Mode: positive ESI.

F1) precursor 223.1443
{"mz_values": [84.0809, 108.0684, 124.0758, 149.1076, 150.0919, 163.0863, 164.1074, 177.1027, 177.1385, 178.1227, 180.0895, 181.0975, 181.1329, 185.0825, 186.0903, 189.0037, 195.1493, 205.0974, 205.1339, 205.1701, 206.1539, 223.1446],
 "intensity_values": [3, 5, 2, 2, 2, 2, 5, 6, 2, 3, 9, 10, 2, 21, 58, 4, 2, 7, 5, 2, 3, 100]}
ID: Ion formula probably C12H19N2O2+. RT 2.2 min.

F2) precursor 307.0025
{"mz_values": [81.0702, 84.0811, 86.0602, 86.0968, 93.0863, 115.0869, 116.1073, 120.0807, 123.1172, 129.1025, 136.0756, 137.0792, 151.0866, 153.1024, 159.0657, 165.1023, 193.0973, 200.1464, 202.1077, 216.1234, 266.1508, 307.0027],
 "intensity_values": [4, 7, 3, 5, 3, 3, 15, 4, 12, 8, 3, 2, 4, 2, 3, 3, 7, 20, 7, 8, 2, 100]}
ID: Ion formula C10H9ClN4NaO2S+; adduct and structure open. Another ion of the same compound would help confirm this. RT 2.3 min.

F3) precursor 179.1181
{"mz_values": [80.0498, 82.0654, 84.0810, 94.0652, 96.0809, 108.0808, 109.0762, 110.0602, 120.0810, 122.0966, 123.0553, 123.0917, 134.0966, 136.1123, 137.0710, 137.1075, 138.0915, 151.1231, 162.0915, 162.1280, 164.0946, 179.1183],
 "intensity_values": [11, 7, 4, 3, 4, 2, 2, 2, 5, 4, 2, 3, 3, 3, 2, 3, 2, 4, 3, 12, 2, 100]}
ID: Ion formula C10H15N2O+; adduct and structure open. RT 2.2 min.
Assigned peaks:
- 80.0498: C5H6N+ (C5H9NO lost)
- 82.0654: C5H8N+ (C5H7NO lost)
- 84.0810: C5H10N+ (C5H5NO lost)
- 94.0652: C6H8N+ (C4H7NO lost)
- 96.0809: C6H10N+ (C4H5NO lost)
- 108.0808: C7H10N+ (C3H5NO lost)
- 109.0762: C6H9N2+ (C4H6O lost)
- 110.0602: C6H8NO+ (C4H7N lost)
- 120.0810: C8H10N+ (C2H5NO lost)
- 122.0966: C8H12N+ (C2H3NO lost)
- 123.0553: C6H7N2O+ (C4H8 lost)
- 123.0917: C7H11N2+ (C3H4O lost)
- 134.0966: C9H12N+ (CH3NO lost)
- 136.1123: C9H14N+ (HNCO lost)
- 137.0710: C7H9N2O+ (C3H6 lost)
- 137.1075: C8H13N2+ (C2H2O lost)
- 138.0915: C8H12NO+ (C2H3N lost)
- 151.1231: C9H15N2+ (CO lost)
- 162.0915: C10H12NO+ (NH3 lost)
- 164.0946: C9H12N2O+•
- 179.1183: C10H15N2O+ (precursor)

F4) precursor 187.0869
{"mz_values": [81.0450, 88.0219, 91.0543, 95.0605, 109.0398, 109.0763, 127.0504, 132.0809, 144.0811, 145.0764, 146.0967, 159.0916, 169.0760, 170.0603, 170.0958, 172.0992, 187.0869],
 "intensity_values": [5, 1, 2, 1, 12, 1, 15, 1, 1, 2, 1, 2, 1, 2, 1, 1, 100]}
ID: Likely formula C11H10N2O ([M+H]+, ion C11H11N2O+). RT 2.3 min.
Assigned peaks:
- 81.0450: C4H5N2+
- 91.0543: C7H7+ (C4H4N2O lost)
- 95.0605: C5H7N2+ (C6H4O lost)
- 109.0398: C5H5N2O+ (C6H6 lost)
- 132.0809: C9H10N+ (C2HNO lost)
- 144.0811: C10H10N+ (HNCO lost)
- 145.0764: C9H9N2+ (C2H2O lost)
- 159.0916: C10H11N2+ (CO lost)
- 169.0760: C11H9N2+ (H2O lost)
- 170.0603: C11H8NO+ (NH3 lost)
- 187.0869: C11H11N2O+ (precursor)

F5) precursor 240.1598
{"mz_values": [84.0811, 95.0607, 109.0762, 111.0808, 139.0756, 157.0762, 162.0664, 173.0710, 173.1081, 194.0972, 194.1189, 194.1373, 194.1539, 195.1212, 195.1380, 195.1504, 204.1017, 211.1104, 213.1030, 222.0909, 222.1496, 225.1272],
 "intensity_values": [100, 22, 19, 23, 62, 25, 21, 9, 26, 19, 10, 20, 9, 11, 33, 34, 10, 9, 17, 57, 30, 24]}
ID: Precursor loses H2O to 222.1496, CH3NO to 195.1380. Small ions: 111.0808 C7H11O+, 84.0811 C5H10N+. Formula: undetermined. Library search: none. RT 2.8 min.

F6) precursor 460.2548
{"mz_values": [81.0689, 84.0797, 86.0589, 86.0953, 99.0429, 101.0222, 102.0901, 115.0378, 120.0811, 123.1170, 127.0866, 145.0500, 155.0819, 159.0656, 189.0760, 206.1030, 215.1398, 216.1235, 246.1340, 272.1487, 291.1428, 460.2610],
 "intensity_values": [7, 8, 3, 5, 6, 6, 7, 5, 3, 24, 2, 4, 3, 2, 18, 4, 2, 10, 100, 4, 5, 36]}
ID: Likely formula C22H37NO9 ([M+H]+, ion C22H38NO9+). RT 2.1 min.
Chance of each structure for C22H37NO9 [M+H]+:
- COC(=O)CCC(=O)OC1CC(C)(C)N(CCOC(=O)CCC(=O)OCCO)C(C)(C)C1 (in silico): 20%
- not listed: 80%
Assigned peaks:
- 123.1170: C9H15+
- 189.0760: C8H13O5+
- 216.1235: C10H18NO4+
- 246.1340: C11H20NO5+

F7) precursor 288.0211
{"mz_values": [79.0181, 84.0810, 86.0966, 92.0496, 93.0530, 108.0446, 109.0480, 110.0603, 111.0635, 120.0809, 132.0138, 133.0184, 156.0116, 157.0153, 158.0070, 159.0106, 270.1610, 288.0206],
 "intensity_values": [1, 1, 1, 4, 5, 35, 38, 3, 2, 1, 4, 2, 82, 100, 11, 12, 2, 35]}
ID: [M+H]+ of C10H10ClN3O3S; best candidate, uncertain: Cc1onc(NS(=O)(=O)c2ccc(N)cc2)c1Cl. RT 2.3 min.
Chance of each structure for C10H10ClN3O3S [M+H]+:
- Cc1onc(NS(=O)(=O)c2ccc(N)cc2)c1Cl: 65%
- not listed: 35%
Assigned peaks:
- 92.0496: C6H6N+
- 108.0446: C6H6NO+
- 156.0116: C6H6NO2S+
- 159.0106: C6H7O3S+
- 288.0206: C10H11ClN3O3S+ (precursor)

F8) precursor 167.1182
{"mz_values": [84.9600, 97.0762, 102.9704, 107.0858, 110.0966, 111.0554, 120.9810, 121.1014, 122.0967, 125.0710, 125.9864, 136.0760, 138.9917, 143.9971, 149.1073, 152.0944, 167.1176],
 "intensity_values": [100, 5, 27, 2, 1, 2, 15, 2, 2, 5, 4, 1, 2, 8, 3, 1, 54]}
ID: Ion formula probably C9H15N2O+. This scan alone may not settle the call. Much of the strong signal is not assigned to this ion. RT 2.8 min.

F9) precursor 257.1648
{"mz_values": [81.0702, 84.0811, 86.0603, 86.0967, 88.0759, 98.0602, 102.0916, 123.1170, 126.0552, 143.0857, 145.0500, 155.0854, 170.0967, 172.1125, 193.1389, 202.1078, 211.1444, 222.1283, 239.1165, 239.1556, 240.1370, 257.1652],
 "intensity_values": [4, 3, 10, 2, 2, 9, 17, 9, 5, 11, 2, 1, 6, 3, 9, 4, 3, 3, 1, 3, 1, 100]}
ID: Precursor loses H2O + NH3 to 222.1283. Formula candidates: C16H21N2O+ (70% of fragment height). If right, neutral C16H20N2O, [M+H]+. Under C16H21N2O+: peaks explained: 239.1556 C16H19N2+, 222.1283 C16H16N+, 172.1125 C12H14N+, 170.0967 C12H12N+, 155.0854 C12H11+, 143.0857 C11H11+, 123.1170 C9H15+, 102.0916 C5H12NO+, 98.0602 C5H8NO+, 88.0759 C4H10NO+, 86.0967 C5H12N+, 86.0603 C4H8NO+, 84.0811 C5H10N+, 81.0702 C6H9+. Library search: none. RT 2.1 min.

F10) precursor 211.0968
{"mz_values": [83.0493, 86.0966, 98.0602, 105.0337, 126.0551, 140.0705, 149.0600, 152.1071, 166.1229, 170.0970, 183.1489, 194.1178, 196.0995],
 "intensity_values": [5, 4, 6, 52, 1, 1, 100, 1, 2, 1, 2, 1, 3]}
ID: [M+H]+ of C11H14O4, probably 2-(2-Hydroxyethoxy)ethyl benzoate, O=C(OCCOCCO)c1ccccc1. Likely class: Benzene and substituted derivatives. RT 2.7 min.
Chance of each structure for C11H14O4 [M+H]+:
- 2-(2-Hydroxyethoxy)ethyl benzoate, O=C(OCCOCCO)c1ccccc1: 75%
- not listed: 25%
Assigned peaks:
- 83.0493: C5H7O+
- 105.0337: C7H5O+ benzoyl
- 149.0600: C9H9O2+ (piece *CCOC(=O)c1ccccc1)

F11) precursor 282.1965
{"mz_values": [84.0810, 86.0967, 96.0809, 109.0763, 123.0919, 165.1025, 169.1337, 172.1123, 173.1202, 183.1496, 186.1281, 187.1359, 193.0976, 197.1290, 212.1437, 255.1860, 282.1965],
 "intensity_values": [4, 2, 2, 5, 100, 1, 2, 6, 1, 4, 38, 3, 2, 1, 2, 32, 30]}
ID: Ion formula C18H24N3+; adduct and structure open. This scan alone may not settle the call. RT 2.4 min.
Assigned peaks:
- 109.0763: C6H9N2+
- 123.0919: C7H11N2+
- 172.1123: C12H14N+
- 186.1281: C13H16N+ (C5H8N2 lost)
- 255.1860: C17H23N2+ (HCN lost)
- 282.1965: C18H24N3+ (precursor)

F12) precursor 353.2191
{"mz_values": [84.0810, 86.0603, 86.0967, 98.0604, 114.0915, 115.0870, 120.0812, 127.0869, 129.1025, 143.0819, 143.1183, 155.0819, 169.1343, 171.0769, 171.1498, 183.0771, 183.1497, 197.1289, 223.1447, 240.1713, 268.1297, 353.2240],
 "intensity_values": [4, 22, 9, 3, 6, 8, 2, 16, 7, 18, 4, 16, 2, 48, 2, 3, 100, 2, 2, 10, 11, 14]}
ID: Likely formula C17H28N4O4 ([M+H]+, ion C17H29N4O4+). Likely class: Carboxylic acids and derivatives. RT 2.0 min.
Assigned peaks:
- 86.0603: C4H8NO+
- 86.0967: C5H12N+
- 114.0915: C6H12NO+
- 115.0870: C5H11N2O+
- 127.0869: C6H11N2O+
- 129.1025: C6H13N2O+
- 143.0819: C6H11N2O2+
- 155.0819: C7H11N2O2+
- 171.0769: C7H11N2O3+
- 183.1497: C10H19N2O+
- 240.1713: C12H22N3O2+
- 268.1297: C12H18N3O4+ (C5H11N lost)

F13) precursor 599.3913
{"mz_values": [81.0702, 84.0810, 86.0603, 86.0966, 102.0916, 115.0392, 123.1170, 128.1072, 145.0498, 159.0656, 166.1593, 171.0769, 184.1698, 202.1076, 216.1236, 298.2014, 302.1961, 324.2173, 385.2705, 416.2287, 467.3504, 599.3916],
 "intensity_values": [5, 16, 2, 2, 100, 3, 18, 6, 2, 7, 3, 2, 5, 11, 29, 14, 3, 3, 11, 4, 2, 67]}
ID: Small ions: 159.0656 C7H11O4+, 128.1072 C7H14NO+, 123.1170 C9H15+, 102.0916 C5H12NO+, 84.0810 C5H10N+, 81.0702 C6H9+. Formula candidates: C31H55N2O9+ (100% of fragment height). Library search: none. RT 2.0 min.

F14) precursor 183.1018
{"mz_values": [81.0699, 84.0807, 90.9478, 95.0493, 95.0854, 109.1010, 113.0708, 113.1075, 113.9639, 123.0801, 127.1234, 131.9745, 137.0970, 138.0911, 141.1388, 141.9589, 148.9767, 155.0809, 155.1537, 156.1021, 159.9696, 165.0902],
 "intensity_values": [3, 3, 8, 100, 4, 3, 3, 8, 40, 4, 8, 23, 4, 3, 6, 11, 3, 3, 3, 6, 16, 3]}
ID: Ion formula probably C10H15O3+. Possibly formed in the source. RT 2.4 min.
Assigned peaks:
- 95.0493: C6H7O+ (C4H8O2 lost)
- 137.0970: C9H13O+ (CH2O2 lost)

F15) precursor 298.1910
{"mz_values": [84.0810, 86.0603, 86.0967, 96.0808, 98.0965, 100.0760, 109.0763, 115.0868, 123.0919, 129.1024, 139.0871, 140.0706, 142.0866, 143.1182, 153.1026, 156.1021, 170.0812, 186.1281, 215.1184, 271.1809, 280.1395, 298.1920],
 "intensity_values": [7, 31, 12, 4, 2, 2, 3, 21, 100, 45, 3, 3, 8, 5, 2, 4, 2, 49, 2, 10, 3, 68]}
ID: Small ions: 129.1024 C6H13N2O+, 123.0919 C7H11N2+, 115.0868 C5H11N2O+, 86.0967 C5H12N+, 86.0603 C4H8NO+, 84.0810 C5H10N+. Formula candidates: C18H24N3O+ (85% of fragment height). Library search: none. RT 2.2 min.

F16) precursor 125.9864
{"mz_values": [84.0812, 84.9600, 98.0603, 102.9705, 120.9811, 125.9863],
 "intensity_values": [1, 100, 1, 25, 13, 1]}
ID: Likely calcium adduct ion: CaC3H4NO2+. RT 2.9 min.

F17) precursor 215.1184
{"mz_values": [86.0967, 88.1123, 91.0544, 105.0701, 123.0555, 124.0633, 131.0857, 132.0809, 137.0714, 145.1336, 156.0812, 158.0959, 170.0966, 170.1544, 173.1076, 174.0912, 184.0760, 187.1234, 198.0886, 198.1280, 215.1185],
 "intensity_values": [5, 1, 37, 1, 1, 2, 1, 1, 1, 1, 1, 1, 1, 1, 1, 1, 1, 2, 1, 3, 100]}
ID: Likely formula C13H14N2O ([M+H]+, ion C13H15N2O+). RT 2.7 min.
Assigned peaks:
- 91.0544: C7H7+
- 187.1234: C12H15N2+ (CO lost)
- 215.1185: C13H15N2O+ (precursor)

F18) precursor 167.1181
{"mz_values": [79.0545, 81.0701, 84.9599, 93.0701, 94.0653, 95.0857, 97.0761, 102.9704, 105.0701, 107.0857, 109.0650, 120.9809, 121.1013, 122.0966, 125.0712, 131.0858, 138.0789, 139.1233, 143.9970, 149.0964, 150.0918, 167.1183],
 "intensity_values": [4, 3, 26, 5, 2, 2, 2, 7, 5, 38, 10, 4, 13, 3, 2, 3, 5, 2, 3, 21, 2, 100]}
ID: Likely formula C9H14N2O ([M+H]+, ion C9H15N2O+). RT 2.2 min.

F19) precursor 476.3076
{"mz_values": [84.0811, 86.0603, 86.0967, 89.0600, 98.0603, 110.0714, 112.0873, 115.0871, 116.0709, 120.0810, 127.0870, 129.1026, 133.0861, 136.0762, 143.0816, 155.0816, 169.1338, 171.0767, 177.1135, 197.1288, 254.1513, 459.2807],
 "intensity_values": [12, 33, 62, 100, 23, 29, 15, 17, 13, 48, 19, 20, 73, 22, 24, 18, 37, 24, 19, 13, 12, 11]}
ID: Ion formula probably C20H46NO11+. This scan alone may not settle the call. RT 2.1 min.
Assigned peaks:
- 89.0600: C4H9O2+
- 133.0861: C6H13O3+
- 254.1513: C14H22O4+•
- 459.2807: C20H43O11+ (NH3 lost)

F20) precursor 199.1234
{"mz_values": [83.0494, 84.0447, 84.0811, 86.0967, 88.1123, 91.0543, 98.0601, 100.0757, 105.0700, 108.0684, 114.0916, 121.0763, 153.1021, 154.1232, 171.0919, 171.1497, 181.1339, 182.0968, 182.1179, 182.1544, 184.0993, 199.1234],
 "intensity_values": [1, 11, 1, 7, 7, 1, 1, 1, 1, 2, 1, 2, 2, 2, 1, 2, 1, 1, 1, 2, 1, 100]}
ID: Ion formula probably C13H15N2+. Another ion of the same compound would help confirm this. RT 2.1 min.

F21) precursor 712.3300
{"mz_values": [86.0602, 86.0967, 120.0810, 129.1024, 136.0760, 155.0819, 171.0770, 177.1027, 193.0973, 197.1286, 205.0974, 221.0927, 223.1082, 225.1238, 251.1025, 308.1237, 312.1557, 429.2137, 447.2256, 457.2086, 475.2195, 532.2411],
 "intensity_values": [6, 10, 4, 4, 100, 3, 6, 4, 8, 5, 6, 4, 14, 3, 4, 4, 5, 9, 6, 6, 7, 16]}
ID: Likely formula C34H45N7O10 ([M+H]+, ion C34H46N7O10+). RT 2.3 min.
Chance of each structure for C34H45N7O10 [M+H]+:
- CC(C)CC(NC(=O)C1CCC(=O)N1)C(=O)NC(CO)C(=O)NC(Cc1ccc(O)cc1)C(=O)NCC(=O)NC(Cc1ccc(O)cc1)C(N)=O (in silico): 11%
- CCC(C)C(NC(=O)C1CCC(=O)N1)C(=O)NC(CO)C(=O)NC(Cc1ccc(O)cc1)C(=O)NCC(=O)NC(Cc1ccc(O)cc1)C(N)=O (in silico): 3%
- not listed: 86%
Assigned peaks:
- 86.0602: C4H8NO+
- 86.0967: C5H12N+
- 129.1024: C6H13N2O+
- 136.0760: C8H10NO+
- 171.0770: C7H11N2O3+
- 193.0973: C10H13N2O2+
- 197.1286: C10H17N2O2+
- 205.0974: C11H13N2O2+
- 221.0927: C11H13N2O3+
- 223.1082: C11H15N2O3+
- 308.1237: C14H18N3O5+
- 312.1557: C14H22N3O5+
- 447.2256: C22H31N4O6+
- 475.2195: C23H31N4O7+
- 532.2411: C25H34N5O8+

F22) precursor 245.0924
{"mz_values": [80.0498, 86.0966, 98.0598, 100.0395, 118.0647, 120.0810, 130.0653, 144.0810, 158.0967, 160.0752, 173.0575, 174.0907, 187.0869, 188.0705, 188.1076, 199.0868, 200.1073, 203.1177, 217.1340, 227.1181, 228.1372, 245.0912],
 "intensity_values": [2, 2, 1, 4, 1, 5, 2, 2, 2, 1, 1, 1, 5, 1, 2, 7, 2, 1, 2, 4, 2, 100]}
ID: Ion formula probably C13H13N2O3+. RT 2.9 min.
Assigned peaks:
- 80.0498: C5H6N+
- 98.0598: C5H8NO+
- 100.0395: C4H6NO2+
- 118.0647: C8H8N+
- 120.0810: C8H10N+
- 130.0653: C9H8N+
- 144.0810: C10H10N+
- 158.0967: C11H12N+ (C2HNO3 lost)
- 160.0752: C10H10NO+ (C3H3NO2 lost)
- 174.0907: C11H12NO+ (C2HNO2 lost)
- 187.0869: C11H11N2O+ (C2H2O2 lost)
- 188.0705: C11H10NO2+ (C2H3NO lost)
- 199.0868: C12H11N2O+ (CH2O2 lost)
- 245.0912: C13H13N2O3+ (precursor)

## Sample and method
Organism: Homo sapiens
Instrument: Q Exactive
Sample: method: C18 reverse phase, ESI positive, Q Exactive; extract: methanol-water (1:1); clinical group: no disease reported; material: tooth powder
Study: phase2 1000 teeth
